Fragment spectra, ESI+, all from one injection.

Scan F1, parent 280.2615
{"productMz": [81.0713,93.0695,95.0865,100.0772,105.0689,107.0845,109.1021,119.0857,121.1007,123.1159,133.0994,137.0951,147.1178,245.2263], "h": [30,56,100,25,63,56,98,47,28,32,96,26,25,25], "assignment": ["","C7H9+ (C11H25NO lost)","","","C8H9+ (C10H25NO lost)","C8H11+ (C10H23NO lost)","C8H13+ (C10H21NO lost)","C9H11+ (C9H23NO lost)","C9H13+ (C9H21NO lost)","C9H15+ (C9H19NO lost)","","C9H13O+ (C9H21N lost)","","C18H29+ (H2O + NH3 lost)"]}
-> Composition C18H34NO+; not identified further. (p = 0.99). RT 7.4 min.

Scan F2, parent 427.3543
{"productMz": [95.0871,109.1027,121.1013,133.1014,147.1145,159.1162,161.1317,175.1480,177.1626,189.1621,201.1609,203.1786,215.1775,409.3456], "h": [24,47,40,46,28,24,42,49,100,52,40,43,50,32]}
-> Composition C29H47O2+; not identified further. RT 7.5 min.

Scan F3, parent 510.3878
{"productMz": [104.1075,105.1097,120.0783,125.0006,155.0127,169.0589,181.0252,184.0730,185.0703,284.1519,422.2664,467.3436,468.3608,510.3876], "h": [75,5,6,22,6,5,8,100,5,5,7,32,11,39], "assignment": ["C5H14NO+","","","C2H6O4P+","","","C5H10O5P+","C5H15NO4P+","","","","","","C26H57NO6P+ precursor"]}
-> Tentatively the lipid LPC O-18:0 (C26H56NO6P, [M+H]+). (p = 0.56). RT 7.5 min.

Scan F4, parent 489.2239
{"productMz": [83.0519,93.0699,99.0435,103.0550,105.0695,106.0738,111.0451,119.0485,121.0675,128.0651,169.9789,230.0825,249.1089,487.3616], "h": [4,3,3,3,100,10,3,16,6,3,3,3,14,4], "assignment": ["","","","","C8H9+","","","C8H7O+","","","","","",""]}
-> Best ion formula, uncertain: C30H33O6+. Another ion of the same compound would help confirm this. (p = 0.60). RT 7.5 min.

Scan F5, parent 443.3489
{"productMz": [121.0994,133.1007,145.1004,147.1164,159.1153,161.1323,163.1475,175.1470,187.1475,189.1623,201.1626,203.1782,407.3297,425.3382], "h": [61,61,69,79,65,69,55,75,71,100,75,62,52,57], "assignment": ["","C10H13+","C11H13+","C11H15+","","C12H17+","C12H19+","C13H19+","C14H19+","","C15H21+","C15H23+","C29H43O+ (2 H2O lost)","C29H45O2+ (H2O lost)"]}
-> Ion C29H47O3+, likely [M+H]+ of C29H46O3; structure open. A better scan would help confirm this. (p = 0.70). RT 7.5 min.

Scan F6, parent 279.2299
{"productMz": [81.0697,95.0864,96.0887,105.0718,107.0850,109.1003,110.1045,121.1014,123.1141,131.0841,133.0989,135.1179,145.0989,279.2290], "h": [45,97,17,26,25,100,16,22,66,18,22,33,25,22], "assignment": ["C6H9+ (C12H22O2 lost)","C7H11+ (C11H20O2 lost)","","","C8H11+ (C10H20O2 lost)","C8H13+ (C10H18O2 lost)","","C9H13+ (C9H18O2 lost)","","","","","","C18H31O2+ precursor"]}
-> Composition C18H31O2+; not identified further. A better scan would help confirm this. (p = 0.96). RT 7.5 min.

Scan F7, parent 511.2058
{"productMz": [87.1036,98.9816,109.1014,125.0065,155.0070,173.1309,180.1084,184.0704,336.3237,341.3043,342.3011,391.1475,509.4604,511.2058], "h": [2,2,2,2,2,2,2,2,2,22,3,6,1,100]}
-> Best ion formula, uncertain: C30H32NaO6+. Another ion of the same compound would help confirm this. RT 7.5 min.

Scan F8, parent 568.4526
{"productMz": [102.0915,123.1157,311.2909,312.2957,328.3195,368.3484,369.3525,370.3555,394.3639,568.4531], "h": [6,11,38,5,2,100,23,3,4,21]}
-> Best ion formula, uncertain: C33H62NO6+. A better scan would help confirm this. RT 7.6 min.

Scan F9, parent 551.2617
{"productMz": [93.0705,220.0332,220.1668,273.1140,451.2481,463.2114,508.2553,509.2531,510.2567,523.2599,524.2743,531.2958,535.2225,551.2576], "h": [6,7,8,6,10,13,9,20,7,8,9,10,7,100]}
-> Mass differences fit C2H2O to 509.2531, HNCO to 508.2553. By mass alone: 93.0705 C7H9+. RT 7.6 min.

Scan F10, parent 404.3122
{"productMz": [91.0543,105.0695,118.0859,119.0849,129.0693,131.0854,133.0997,145.1006,147.1156,157.0998,171.1155,185.1310,203.1764,269.2262], "h": [68,85,69,46,34,65,100,49,40,38,42,43,57,42], "assignment": ["C7H7+","C8H9+","C5H12NO2+","C9H11+","C10H9+","C10H11+","","C11H13+","","","C13H15+","","","C20H29+ (C5H13NO3 lost)"]}
-> Ion C25H42NO3+, likely [M+H]+ of C25H41NO3; structure open. Class: Carboxylic acids and derivatives. (p = 0.97). RT 7.7 min.

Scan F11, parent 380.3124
{"productMz": [91.0556,93.0694,95.0845,107.0846,109.0993,118.0860,119.0841,121.1010,133.0984,135.1165,147.1170,161.1316,263.2340,334.3048], "h": [9,9,18,9,11,100,11,17,6,7,14,17,13,10], "assignment": ["","C7H9+","C7H11+","C8H11+","","C5H12NO2+","","C9H13+","","C10H15+","C11H15+","C12H17+","",""]}
-> Tentatively the lipid FA 18:2 amide of norvaline (C23H41NO3, [M+H]+). (p = 0.55). RT 7.7 min.

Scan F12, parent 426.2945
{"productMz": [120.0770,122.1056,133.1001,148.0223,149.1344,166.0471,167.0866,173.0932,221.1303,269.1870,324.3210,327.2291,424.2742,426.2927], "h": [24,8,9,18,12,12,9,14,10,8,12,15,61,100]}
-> Not annotated. RT 7.7 min.

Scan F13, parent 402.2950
{"productMz": [103.0524,107.0887,119.0830,120.0804,121.0830,131.0501,133.1011,135.1158,147.1157,157.0967,166.0851,311.1805,329.1974,402.2918], "h": [4,3,3,100,8,3,3,5,3,3,18,3,4,11], "assignment": ["","","","C8H10N+","","","","C10H15+","","","C9H12NO2+","","",""]}
-> Best ion formula, uncertain: C23H41NNaO3+. Another ion of the same compound would help confirm this. (p = 0.66). RT 7.7 min.

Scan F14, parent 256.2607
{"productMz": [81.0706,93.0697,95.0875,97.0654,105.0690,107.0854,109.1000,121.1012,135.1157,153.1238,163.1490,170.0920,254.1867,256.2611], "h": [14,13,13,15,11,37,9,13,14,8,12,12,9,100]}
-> No annotation. RT 7.7 min.

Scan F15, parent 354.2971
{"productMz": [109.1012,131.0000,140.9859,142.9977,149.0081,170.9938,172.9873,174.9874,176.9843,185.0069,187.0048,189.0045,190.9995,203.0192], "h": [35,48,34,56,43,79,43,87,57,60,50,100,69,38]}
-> Best ion formula, uncertain: C21H40NO3+. A better scan would help confirm this. Much of the strong signal is not assigned to this ion. RT 7.7 min.

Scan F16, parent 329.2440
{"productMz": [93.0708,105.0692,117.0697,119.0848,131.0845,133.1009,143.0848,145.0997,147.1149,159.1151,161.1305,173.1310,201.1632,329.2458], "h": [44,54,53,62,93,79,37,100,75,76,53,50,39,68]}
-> Composition C22H33O2+; not identified further. RT 7.8 min.

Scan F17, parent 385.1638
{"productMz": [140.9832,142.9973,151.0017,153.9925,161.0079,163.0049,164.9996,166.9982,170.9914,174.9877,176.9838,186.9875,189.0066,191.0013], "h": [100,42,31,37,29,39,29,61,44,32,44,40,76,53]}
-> Likely metal adduct ion. (p = 0.65). RT 7.8 min.

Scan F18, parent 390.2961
{"productMz": [90.9541,120.0805,121.0835,123.0411,146.9753,149.0556,157.0144,166.0862,189.0043,191.0003,335.3370,375.3173,388.3820,390.2983], "h": [8,100,19,26,8,17,9,19,11,8,13,8,11,15], "assignment": ["","C8H10N+","","C5H8NaO2+","","","","C9H12NO2+","","","","","","C22H41NNaO3+ precursor"]}
-> Best ion formula, uncertain: C22H41NNaO3+. Another ion of the same compound would help confirm this. (p = 0.76). RT 7.8 min.

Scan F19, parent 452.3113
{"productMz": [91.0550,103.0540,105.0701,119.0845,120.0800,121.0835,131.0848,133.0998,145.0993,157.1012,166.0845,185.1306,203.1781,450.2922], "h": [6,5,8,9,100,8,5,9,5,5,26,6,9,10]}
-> By mass alone: 157.1012 C12H13+, 120.0800 C8H10N+, 105.0701 C8H9+, 91.0550 C7H7+. Possible markers: 120.0800 (phenylalanine immonium). RT 7.9 min.

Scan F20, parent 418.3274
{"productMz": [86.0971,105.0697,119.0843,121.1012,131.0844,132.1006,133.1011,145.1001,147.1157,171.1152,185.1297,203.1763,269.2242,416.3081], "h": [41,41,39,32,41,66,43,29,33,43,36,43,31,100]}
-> By mass alone: 133.1011 C10H13+, 121.1012 C9H13+, 105.0697 C8H9+, 86.0971 C5H12N+. Possible markers: 86.0971 (leucine or isoleucine immonium). RT 7.9 min.

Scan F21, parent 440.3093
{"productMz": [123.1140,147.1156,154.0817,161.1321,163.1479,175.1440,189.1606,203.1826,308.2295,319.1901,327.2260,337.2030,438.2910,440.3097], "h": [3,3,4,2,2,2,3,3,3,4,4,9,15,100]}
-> Best ion formula, uncertain: C26H43NNaO3+. Another ion of the same compound would help confirm this. RT 7.9 min.

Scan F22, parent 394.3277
{"productMz": [86.0971,91.0540,93.0687,95.0856,107.0872,109.1009,119.0842,123.1153,132.1011,133.1038,135.1149,137.1315,161.1315,348.3217], "h": [73,7,7,19,5,16,8,5,100,10,8,6,6,7], "assignment": ["C5H12N+","C7H7+","C7H9+","C7H11+","","C8H13+","","","C6H14NO2+","","","C10H17+","C12H17+",""]}
-> Tentatively the lipid FA 18:2 amide of leucine (C24H43NO3, [M+H]+). (p = 0.62). RT 7.9 min.

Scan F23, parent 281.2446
{"productMz": [81.0704,91.0548,93.0710,95.0858,105.0699,107.0848,109.1011,119.0847,121.1005,133.1000,147.1156,161.1314,175.1468,245.2236], "h": [31,36,37,97,63,65,81,77,57,100,74,56,42,35], "assignment": ["C6H9+","C7H7+ (C11H26O2 lost)","","C7H11+ (C11H22O2 lost)","C8H9+ (C10H24O2 lost)","C8H11+ (C10H22O2 lost)","C8H13+ (C10H20O2 lost)","C9H11+ (C9H22O2 lost)","C9H13+ (C9H20O2 lost)","C10H13+ (C8H20O2 lost)","C11H15+ (C7H18O2 lost)","","",""]}
-> Ion C18H33O2+, likely [M+H]+ of C18H32O2; structure open. (p = 0.80). RT 7.9 min.

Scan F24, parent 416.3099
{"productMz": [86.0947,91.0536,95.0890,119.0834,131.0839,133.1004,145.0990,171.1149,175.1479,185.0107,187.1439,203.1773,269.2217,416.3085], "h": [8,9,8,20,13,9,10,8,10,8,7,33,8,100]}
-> By mass alone: 133.1004 C10H13+, 91.0536 C7H7+. Possible markers: 91.0536 (benzyl or tropylium). RT 7.9 min.

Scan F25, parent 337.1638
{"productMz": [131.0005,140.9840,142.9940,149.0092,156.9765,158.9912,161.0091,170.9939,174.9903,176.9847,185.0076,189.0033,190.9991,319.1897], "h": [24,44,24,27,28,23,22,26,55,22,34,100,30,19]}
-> Likely metal adduct ion. (p = 0.71). RT 8.0 min.

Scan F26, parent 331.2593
{"productMz": [91.0548,95.0864,105.0694,107.0862,119.0846,121.0994,131.0831,133.0990,135.1151,145.0999,147.1161,161.1307,175.1456,331.2592], "h": [60,43,55,30,55,47,32,100,70,40,58,66,59,39], "assignment": ["C7H7+","","C8H9+","C8H11+","C9H11+","","","","","","C11H15+ (C9H21NaO2 lost)","","","C20H36NaO2+ precursor"]}
-> Tentatively the lipid FA 18:2 ethyl ester (C20H36O2, [M+Na]+). Another ion of the same compound would help confirm this. (p = 0.61). RT 8.0 min.

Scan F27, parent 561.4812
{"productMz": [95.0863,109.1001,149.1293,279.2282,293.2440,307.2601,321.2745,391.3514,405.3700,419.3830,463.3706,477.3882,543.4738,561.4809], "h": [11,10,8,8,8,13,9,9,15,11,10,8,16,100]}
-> Formula candidates: C31H65N2O6+ (84% of fragment height). By mass alone: 95.0863 C7H11+. RT 8.0 min.

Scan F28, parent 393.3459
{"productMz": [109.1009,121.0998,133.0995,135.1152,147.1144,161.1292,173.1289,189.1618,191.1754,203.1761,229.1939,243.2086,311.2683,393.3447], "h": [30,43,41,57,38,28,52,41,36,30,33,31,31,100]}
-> By mass alone: 109.1009 C8H13+. RT 8.1 min.

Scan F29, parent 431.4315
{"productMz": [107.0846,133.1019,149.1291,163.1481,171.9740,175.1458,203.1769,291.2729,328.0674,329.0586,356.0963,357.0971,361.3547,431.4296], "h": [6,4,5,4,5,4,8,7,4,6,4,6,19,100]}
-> By mass alone: 163.1481 C12H19+, 133.1019 C10H13+, 107.0846 C8H11+. RT 8.1 min.

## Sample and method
Sample origin: Mus musculus
Mass spectrometer: impact
Study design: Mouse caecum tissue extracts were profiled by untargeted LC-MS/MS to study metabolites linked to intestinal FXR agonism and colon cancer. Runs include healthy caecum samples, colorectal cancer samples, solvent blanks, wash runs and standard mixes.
Material: caecum tissue
Health: healthy
Extract: methanol-water (1:1)
Method: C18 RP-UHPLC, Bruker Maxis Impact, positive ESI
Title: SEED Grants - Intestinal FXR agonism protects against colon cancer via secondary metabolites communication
Keywords: SEED Grants, Mouse, GNPS, Metabolomics
